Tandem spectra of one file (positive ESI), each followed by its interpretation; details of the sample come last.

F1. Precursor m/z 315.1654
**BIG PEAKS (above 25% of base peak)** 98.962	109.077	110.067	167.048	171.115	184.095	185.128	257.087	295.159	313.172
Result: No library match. No formula scored well. Neutral losses: HF to 295.159. Elutes at 1.8 min.

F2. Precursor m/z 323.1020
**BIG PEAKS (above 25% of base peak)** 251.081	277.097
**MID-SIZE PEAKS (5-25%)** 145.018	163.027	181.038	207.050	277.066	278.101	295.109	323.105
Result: Ion formula probably C18H15N2O4+. Confidence 0.59. Elutes at 1.8 min.
Fragment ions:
323.105 precursor
277.097 C17H13N2O2+ loss of CH2O2
251.081 C15H11N2O2+ loss of C3H4O2
163.027 C8H5NO3+•

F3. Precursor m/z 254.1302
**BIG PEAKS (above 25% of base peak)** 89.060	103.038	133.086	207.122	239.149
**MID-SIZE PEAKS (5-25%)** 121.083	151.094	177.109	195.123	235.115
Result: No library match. No formula scored well. Elutes at 1.9 min.

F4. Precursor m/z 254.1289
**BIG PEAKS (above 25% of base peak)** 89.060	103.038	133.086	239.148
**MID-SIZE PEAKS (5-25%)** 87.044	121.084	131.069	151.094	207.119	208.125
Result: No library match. No formula scored well. Elutes at 1.9 min.

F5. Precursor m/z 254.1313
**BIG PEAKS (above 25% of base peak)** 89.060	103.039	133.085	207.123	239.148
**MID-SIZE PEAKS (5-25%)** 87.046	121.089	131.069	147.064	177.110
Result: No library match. No formula scored well. Elutes at 1.9 min.

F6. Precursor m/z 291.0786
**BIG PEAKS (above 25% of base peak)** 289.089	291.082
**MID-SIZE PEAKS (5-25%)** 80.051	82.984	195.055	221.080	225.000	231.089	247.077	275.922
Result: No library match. No formula scored well. Elutes at 1.9 min.

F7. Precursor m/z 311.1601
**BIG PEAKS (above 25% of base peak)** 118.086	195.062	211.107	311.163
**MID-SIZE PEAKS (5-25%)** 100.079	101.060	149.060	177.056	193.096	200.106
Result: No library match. No formula scored well. Small ions: 118.086 C5H12NO2+, 101.060 C5H9O2+. Elutes at 1.9 min.

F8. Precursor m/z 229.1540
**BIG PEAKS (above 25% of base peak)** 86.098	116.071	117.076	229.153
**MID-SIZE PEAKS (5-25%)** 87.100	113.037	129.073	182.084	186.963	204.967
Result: Likely formula C11H20N2O3 ([M+H]+, ion C11H21N2O3+). Elutes at 1.9 min.

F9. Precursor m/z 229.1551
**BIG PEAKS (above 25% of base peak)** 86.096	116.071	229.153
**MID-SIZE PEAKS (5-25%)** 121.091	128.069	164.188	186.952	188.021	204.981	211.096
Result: Ion formula probably C11H21N2O3+. Likely class: Carboxylic acids and derivatives. Confidence 0.64. Elutes at 2.0 min.
Chance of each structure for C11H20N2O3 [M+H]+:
H-Ile-Pro-OH, CCC(C)C(N)C(=O)N1CCCC1C(=O)O 0.29
Leucylproline, CC(C)CC(N)C(=O)N1CCCC1C(=O)O 0.03
not listed 0.68
Fragment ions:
229.153 precursor
116.071 C5H10NO2+
86.096 C5H12N+

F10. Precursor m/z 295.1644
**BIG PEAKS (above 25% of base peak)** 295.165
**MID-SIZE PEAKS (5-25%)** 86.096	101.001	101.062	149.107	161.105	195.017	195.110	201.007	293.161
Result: Ion formula probably C15H23N2O4+. A better scan would help confirm this. Elutes at 2.0 min.

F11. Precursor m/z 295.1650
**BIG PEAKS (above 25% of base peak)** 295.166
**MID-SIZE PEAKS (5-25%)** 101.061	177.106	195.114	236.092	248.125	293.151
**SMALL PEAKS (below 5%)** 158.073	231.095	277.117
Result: Ion formula probably C15H23N2O4+. A better scan would help confirm this. Elutes at 2.0 min.

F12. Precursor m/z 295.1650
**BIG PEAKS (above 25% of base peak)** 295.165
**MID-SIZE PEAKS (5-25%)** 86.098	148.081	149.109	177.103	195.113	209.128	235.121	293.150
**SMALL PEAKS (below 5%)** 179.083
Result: Ion formula probably C15H23N2O4+. Elutes at 2.0 min.

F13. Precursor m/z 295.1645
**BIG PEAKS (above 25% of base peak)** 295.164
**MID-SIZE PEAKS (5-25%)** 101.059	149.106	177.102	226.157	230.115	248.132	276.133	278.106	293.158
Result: The ion is C15H23N2O4+. A better scan would help confirm this. Elutes at 2.0 min.

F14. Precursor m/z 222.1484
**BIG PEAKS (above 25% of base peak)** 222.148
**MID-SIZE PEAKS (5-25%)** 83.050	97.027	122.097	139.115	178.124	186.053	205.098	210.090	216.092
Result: Ion formula probably C13H20NO2+. Elutes at 2.0 min.

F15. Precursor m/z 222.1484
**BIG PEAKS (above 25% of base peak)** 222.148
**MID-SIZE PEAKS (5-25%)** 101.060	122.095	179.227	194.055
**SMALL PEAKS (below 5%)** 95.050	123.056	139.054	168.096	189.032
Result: Ion formula probably C13H20NO2+. Elutes at 2.0 min.

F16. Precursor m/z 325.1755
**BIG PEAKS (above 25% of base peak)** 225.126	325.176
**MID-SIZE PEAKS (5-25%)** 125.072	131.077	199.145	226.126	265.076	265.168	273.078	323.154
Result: Ion formula probably C16H25N2O5+. A better scan would help confirm this. Elutes at 2.0 min.

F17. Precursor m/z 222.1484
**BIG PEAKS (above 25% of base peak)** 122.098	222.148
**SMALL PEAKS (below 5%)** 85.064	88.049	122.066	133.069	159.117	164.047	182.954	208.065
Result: Ion formula probably C13H20NO2+. Elutes at 2.0 min.

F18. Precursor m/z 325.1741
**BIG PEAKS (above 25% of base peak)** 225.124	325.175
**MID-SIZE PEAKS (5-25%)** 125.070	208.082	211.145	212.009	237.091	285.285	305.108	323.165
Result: Ion formula probably C16H25N2O5+. A better scan would help confirm this. Confidence 0.77. Elutes at 2.0 min.
Fragment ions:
325.175 precursor
225.124 C11H17N2O3+
211.145 C11H19N2O2+
125.070 C6H9N2O+

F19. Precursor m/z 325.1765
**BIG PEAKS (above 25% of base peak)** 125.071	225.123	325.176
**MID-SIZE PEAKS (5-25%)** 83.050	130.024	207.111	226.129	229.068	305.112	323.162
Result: Ion formula probably C16H25N2O5+. A better scan would help confirm this. Confidence 0.80. Elutes at 2.1 min.
Fragment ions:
325.176 precursor
225.123 C11H17N2O3+
207.111 C11H15N2O2+
125.071 C6H9N2O+

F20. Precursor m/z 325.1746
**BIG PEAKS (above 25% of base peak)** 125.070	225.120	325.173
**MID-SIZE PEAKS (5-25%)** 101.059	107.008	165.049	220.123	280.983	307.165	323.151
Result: Ion formula probably C16H25N2O5+. A better scan would help confirm this. Confidence 0.81. Elutes at 2.1 min.
Fragment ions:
325.173 precursor
307.165 C16H23N2O4+ loss of H2O
165.049 C4H9N2O5+
125.070 C6H9N2O+
101.059 C5H9O2+

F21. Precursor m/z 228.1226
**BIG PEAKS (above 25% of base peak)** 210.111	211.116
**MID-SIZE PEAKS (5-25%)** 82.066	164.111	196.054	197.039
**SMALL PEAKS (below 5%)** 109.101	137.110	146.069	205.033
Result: [M+H]+ of C11H17NO4; a weak lead is Dimetofrine, CNCC(O)c1cc(OC)c(O)c(OC)c1 or something close to it. Confidence 0.63. Elutes at 2.1 min.
Chance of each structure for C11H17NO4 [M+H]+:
Dimetofrine, CNCC(O)c1cc(OC)c(O)c(OC)c1 0.43
COc1cc(C(O)CN)cc(OC)c1OC 0.03
not listed 0.54
Fragment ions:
210.111 C11H16NO3+ loss of H2O
109.101 C8H13+

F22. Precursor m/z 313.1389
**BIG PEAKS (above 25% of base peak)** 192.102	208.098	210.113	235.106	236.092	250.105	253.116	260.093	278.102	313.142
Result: Likely formula C14H20N2O6 ([M+H]+, ion C14H21N2O6+). Confidence 0.81. Elutes at 2.1 min.
Fragment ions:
313.142 precursor
278.102 C14H16NO5+ loss of H2O + NH3
260.093 C14H14NO4+ loss of 2 H2O + NH3
236.092 C12H14NO4+ loss of C2H7NO2
235.106 C12H15N2O3+ loss of C2H6O3
210.113 C11H16NO3+
192.102 C11H14NO2+

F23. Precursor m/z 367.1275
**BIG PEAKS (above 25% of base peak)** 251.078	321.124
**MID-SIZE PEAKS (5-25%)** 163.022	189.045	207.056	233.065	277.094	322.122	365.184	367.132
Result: Likely formula C20H18N2O5 ([M+H]+, ion C20H19N2O5+). A better scan would help confirm this. Confidence 0.76. Elutes at 2.2 min.
Fragment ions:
367.132 precursor
321.124 C19H17N2O3+ loss of CH2O2
277.094 C14H15NO5+•
251.078 C12H13NO5+•

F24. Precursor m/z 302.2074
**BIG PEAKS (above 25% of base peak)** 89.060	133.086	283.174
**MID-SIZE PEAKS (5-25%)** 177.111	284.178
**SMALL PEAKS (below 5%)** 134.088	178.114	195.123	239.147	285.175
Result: Probably not a sample metabolite as such: magnesium adduct ion, MgC16H31O2Na+. Confidence 0.53. Elutes at 2.2 min.

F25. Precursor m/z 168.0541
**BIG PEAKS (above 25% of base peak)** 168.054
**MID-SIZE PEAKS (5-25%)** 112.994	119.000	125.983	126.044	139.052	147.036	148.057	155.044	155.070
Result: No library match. No formula scored well. Neutral losses: C2H2O to 126.044. Elutes at 2.2 min.

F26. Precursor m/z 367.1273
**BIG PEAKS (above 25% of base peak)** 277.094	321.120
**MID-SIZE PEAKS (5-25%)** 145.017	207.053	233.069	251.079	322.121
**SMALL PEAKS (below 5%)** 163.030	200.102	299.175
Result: Ion formula probably C20H19N2O5+. A better scan would help confirm this. Elutes at 2.2 min.

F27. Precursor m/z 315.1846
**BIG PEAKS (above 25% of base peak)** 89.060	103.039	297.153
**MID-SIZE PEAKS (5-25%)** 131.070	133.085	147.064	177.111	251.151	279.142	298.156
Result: Probably not a sample metabolite as such: magnesium adduct ion, MgC15H31O3S+. Confidence 0.50. Elutes at 2.2 min.

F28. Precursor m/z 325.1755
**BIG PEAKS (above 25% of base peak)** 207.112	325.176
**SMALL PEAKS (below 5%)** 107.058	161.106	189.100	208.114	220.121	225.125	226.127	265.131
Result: Likely formula C16H24N2O5 ([M+H]+, ion C16H25N2O5+). A better scan would help confirm this. Confidence 0.71. Elutes at 2.2 min.
Fragment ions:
207.112 C11H15N2O2+
161.106 C10H13N2+

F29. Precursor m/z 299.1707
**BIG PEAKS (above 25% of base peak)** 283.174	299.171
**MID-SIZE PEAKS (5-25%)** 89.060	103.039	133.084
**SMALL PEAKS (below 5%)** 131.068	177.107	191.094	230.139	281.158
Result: Ion formula probably C13H23N4O4+. This ion alone may not settle the call. Confidence 0.63. Elutes at 2.2 min.
Fragment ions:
299.171 precursor
230.139 C11H20NO4+ loss of C2H3N3
103.039 C4H7O3+
89.060 C4H9O2+

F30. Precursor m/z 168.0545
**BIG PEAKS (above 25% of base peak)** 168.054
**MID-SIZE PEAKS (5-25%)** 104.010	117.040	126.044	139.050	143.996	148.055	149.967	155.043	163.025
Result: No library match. No formula scored well. Neutral losses: C2H2O to 126.044. Small ions: 139.050 C6H7N2O2+. Elutes at 2.2 min.

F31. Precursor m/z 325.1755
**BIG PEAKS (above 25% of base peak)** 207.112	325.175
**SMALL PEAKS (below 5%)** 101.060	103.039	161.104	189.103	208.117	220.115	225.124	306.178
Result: Ion formula probably C16H25N2O5+. A better scan would help confirm this. Confidence 0.72. Elutes at 2.2 min.
Fragment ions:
325.175 precursor
225.124 C11H17N2O3+
207.112 C11H15N2O2+
189.103 C11H13N2O+

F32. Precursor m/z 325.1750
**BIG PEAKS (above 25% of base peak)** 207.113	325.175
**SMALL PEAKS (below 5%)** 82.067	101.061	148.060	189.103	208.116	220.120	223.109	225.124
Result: Ion formula probably C16H25N2O5+. A better scan would help confirm this. Confidence 0.67. Elutes at 2.3 min.
Fragment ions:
325.175 precursor
225.124 C11H17N2O3+
207.113 C11H15N2O2+
189.103 C11H13N2O+

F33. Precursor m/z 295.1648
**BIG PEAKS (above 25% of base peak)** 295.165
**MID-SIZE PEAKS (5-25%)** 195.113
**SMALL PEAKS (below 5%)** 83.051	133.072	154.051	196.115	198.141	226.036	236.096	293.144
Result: Likely formula C15H22N2O4 ([M+H]+, ion C15H23N2O4+). A better scan would help confirm this. Confidence 0.77. Elutes at 2.3 min.
Fragment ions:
295.165 precursor
195.113 C10H15N2O2+

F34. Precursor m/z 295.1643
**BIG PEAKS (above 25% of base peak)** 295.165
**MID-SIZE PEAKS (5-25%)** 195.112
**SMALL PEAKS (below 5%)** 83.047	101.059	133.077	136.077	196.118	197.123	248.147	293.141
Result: Likely formula C15H22N2O4 ([M+H]+, ion C15H23N2O4+). A better scan would help confirm this. Confidence 0.78. Elutes at 2.3 min.
Fragment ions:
295.165 precursor
195.112 C10H15N2O2+
101.059 C5H9O2+

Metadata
Sample origin: Homo sapiens
MS platform: maXis
Study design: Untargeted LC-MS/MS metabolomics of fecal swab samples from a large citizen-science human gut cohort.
Clinical group: unhealthy (not otherwise specified)
Extract: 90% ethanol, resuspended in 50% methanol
Material: feces
Study: AmericanGut3K dataset
Keywords: Fecal
